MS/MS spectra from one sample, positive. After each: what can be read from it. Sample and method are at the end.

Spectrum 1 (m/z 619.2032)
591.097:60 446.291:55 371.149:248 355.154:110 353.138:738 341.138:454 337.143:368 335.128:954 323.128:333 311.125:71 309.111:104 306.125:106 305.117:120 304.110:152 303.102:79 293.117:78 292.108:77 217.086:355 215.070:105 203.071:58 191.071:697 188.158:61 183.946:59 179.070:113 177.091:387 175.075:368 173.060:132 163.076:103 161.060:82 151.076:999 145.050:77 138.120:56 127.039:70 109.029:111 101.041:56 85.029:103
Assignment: Best ion formula, uncertain: C30H35O14+. tR 5.7 min.
Fragment ions: 85.029 C4H5O2+ | 109.029 C6H5O2+ | 127.039 C6H7O3+ | 145.050 C6H9O4+ | 151.076 C9H11O2+ | 161.060 C10H9O2+ | 163.076 C10H11O2+ | 173.060 C11H9O2+ | 175.075 C11H11O2+ | 177.091 C11H13O2+ | 179.070 C10H11O3+ | 191.071 C11H11O3+ | 203.071 C12H11O3+ | 215.070 C13H11O3+ | 217.086 C13H13O3+ | 303.102 C20H15O3+ | 304.110 C20H16O3+• | 323.128 C20H19O4+ | 335.128 C21H19O4+ | 337.143 C21H21O4+ | 341.138 C20H21O5+ | 353.138 C21H21O5+ | 355.154 C21H23O5+ | 371.149 C21H23O6+

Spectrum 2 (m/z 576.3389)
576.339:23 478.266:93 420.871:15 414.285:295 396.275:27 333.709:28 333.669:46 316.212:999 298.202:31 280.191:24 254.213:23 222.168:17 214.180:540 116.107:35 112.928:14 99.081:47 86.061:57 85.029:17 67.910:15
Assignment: Best ion formula, uncertain: C28H50NO11+. A better scan would help confirm this. tR 5.8 min.
Fragment ions: 86.061 C4H8NO+ | 99.081 C6H11O+ | 214.180 C12H24NO2+ | 316.212 C16H30NO5+ | 478.266 C22H40NO10+ (C6H10O lost) | 576.339 C28H50NO11+ precursor

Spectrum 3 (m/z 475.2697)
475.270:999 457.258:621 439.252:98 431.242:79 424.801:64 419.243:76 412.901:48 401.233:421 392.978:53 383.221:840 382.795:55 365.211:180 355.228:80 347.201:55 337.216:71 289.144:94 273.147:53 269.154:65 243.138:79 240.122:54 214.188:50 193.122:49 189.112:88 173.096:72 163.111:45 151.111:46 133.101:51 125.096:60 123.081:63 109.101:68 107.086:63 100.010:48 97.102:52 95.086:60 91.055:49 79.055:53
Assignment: Composition C27H39O7+; not identified further. tR 5.8 min.

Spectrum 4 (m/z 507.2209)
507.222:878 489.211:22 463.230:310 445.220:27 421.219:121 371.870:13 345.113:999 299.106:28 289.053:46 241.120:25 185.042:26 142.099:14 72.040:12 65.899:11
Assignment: Best ion formula, uncertain: C24H36NaO10+. tR 5.8 min.

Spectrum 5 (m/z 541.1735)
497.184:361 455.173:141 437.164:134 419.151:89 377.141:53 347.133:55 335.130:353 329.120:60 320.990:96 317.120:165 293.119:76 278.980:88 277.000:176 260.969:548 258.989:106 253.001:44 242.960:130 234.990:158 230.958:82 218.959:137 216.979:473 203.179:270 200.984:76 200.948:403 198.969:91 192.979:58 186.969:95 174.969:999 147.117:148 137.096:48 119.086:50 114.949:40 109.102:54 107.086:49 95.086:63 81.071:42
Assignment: Losses from the precursor: CO2 to 497.184, C3H2O3 to 455.173. Small ions: 147.117 C11H15+, 109.102 C8H13+, 95.086 C7H11+. No formula scored well. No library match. tR 5.8 min.

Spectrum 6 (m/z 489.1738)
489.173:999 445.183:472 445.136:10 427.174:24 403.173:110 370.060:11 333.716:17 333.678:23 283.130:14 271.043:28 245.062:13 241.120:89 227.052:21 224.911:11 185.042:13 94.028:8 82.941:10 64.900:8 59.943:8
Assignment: C23H30NaO10+; most likely C23H30O10 as [M+Na]+. No structure assigned. tR 5.8 min.
Fragment ions: 241.120 C14H18NaO2+ | 271.043 C9H12NaO8+ | 403.173 C20H28NaO7+ (C3H2O3 lost) | 427.174 C22H28NaO7+ (CH2O3 lost) | 445.183 C22H30NaO8+ (CO2 lost) | 489.173 C23H30NaO10+ precursor

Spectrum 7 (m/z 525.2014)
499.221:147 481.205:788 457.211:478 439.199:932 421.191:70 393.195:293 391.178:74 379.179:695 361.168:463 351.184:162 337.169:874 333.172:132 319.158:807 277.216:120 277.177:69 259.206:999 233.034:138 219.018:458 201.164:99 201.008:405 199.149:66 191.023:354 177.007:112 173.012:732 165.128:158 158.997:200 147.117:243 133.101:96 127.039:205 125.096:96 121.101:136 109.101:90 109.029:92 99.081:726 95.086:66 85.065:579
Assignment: Small ions: 165.128 C11H17O+, 147.117 C11H15+, 133.101 C10H13+, 127.039 C6H7O3+, 125.096 C8H13O+, 121.101 C9H13+, 109.101 C8H13+, 109.029 C6H5O2+, 99.081 C6H11O+, 95.086 C7H11+, 85.065 C5H9O+. No formula scored well. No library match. tR 5.8 min.

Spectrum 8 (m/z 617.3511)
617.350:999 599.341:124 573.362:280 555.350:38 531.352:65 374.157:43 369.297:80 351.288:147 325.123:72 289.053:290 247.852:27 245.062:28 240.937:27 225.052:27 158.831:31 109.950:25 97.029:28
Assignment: C29H54NaO12+; most likely C29H54O12 as [M+Na]+. No structure assigned. tR 5.9 min.
Fragment ions: 97.029 C5H5O2+ | 289.053 C9H14NaO9+ | 351.288 C20H40NaO3+ | 531.352 C26H52NaO9+ (C3H2O3 lost) | 555.350 C28H52NaO9+ (CH2O3 lost) | 573.362 C28H54NaO10+ (CO2 lost) | 599.341 C29H52NaO11+ (H2O lost) | 617.350 C29H54NaO12+ precursor

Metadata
Sample origin: Liatris spicata
Instrument: Orbitrap Fusion
Study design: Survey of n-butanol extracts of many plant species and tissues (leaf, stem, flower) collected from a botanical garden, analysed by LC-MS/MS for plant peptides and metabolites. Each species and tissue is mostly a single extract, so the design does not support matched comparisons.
Setting: botanical garden, adult live plants
Material: leaf
Study: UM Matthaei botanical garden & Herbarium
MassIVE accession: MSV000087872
